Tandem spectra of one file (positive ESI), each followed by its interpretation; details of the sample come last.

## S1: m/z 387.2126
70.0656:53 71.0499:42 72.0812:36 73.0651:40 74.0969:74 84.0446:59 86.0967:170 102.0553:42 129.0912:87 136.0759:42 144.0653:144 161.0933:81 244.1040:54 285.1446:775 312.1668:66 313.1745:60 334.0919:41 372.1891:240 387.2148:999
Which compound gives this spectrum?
Low-mass fragments fit 129.0912 C7H13O2+, 86.0967 C5H12N+, 74.0969 C4H12N+. Ranked ion formulas (unconfirmed): C18H31N2O7+ 0.65. If right, neutral C18H30N2O7, [M+H]+. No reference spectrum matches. Eluted at 145 s.

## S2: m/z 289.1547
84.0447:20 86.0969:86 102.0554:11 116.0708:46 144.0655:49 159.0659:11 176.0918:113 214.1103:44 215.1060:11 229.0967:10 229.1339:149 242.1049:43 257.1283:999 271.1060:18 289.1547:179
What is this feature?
Precursor loses CH4O to 257.1283, C2H4O2 to 229.1339. [M+H]+ of C16H20N2O3; best candidate, uncertain: COC(=O)c1ccc(C)cc1C1=NC(C)(C(C)C)C(=O)N1. (p = 0.61). Eluted at 146 s.
Structure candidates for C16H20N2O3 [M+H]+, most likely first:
61% COC(=O)c1ccc(C)cc1C1=NC(C)(C(C)C)C(=O)N1
16% Imazamethabenz methyl (meta), COC(=O)c1cc(C)ccc1C1=NC(C)(C(C)C)C(=O)N1
6% Rollipyrrole, C=CC1=C(C)C(=O)NC1(C=C1NC(=O)C(CC)=C1C)OC
4% CCC1=C(C)C(=O)NC1=Cc1[nH]c(C)c(C(=O)OC)c1C
13% none of these

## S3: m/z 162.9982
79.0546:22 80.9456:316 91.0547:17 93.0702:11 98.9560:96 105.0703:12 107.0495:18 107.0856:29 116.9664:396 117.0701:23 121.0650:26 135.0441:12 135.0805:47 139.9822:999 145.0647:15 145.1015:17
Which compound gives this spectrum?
Reads as inorganic or metal-containing ion. (p = 0.80). Eluted at 146 s.

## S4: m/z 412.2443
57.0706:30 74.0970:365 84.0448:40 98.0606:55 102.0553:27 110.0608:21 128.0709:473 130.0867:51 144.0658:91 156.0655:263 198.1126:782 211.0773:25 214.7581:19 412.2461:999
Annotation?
Low-mass fragments fit 156.0655 C7H10NO3+, 128.0709 C6H10NO2+, 74.0970 C4H12N+. Ranked ion formulas (unconfirmed): C20H34N3O6+ 0.82. If right, neutral C20H33N3O6, [M+H]+. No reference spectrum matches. Eluted at 146 s.

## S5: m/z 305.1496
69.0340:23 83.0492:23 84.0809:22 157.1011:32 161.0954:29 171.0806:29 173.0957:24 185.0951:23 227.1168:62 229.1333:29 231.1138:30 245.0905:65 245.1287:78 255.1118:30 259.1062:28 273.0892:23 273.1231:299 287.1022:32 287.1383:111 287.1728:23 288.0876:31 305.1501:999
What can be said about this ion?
Precursor loses CH4O to 273.1231, C2H4O2 to 245.1287. C16H21N2O4+; most likely C16H20N2O4 as [M+H]+. No structure assigned. (p = 0.79). Eluted at 147 s.
Structure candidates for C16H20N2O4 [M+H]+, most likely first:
13% Tomaymycin, CC=C1CC2C(OC)Nc3cc(O)c(OC)cc3C(=O)N2C1
87% none of these

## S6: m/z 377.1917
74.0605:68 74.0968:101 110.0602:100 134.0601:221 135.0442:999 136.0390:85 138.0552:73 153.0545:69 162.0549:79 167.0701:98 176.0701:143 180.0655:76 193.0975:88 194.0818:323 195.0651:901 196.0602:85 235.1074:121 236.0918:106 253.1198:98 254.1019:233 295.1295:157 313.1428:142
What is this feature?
Low-mass fragments fit 138.0552 C7H8NO2+, 110.0602 C6H8NO+, 74.0968 C4H12N+. No confident formula. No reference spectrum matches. Eluted at 147 s.

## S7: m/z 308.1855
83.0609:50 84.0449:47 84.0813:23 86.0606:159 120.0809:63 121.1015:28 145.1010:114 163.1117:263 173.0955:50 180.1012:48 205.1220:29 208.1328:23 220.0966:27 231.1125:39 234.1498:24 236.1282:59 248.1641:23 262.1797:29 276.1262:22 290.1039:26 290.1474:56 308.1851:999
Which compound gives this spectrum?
Precursor loses CH2O2 to 262.1797. Best ion formula, uncertain: C17H26NO4+. (p = 0.83). Eluted at 147 s.

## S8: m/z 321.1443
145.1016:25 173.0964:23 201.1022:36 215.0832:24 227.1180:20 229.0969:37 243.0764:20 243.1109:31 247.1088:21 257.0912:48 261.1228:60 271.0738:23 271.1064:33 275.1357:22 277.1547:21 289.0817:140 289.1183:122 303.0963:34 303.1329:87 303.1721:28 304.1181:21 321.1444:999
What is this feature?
Precursor loses NH3 to 304.1181, CH4O to 289.1183, CO2 to 277.1547, C2H4O2 to 261.1228. Best ion formula, uncertain: C16H21N2O5+. Eluted at 147 s.

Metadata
Source given for the study: environmental samples
Instrument: Q Exactive HF
Preparation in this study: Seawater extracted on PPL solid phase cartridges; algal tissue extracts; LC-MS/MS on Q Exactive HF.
Setting: kelp forest site 1
Material: seawater dissolved organic matter
Water position: Benthos
Extract: PPL solid phase extraction
Study: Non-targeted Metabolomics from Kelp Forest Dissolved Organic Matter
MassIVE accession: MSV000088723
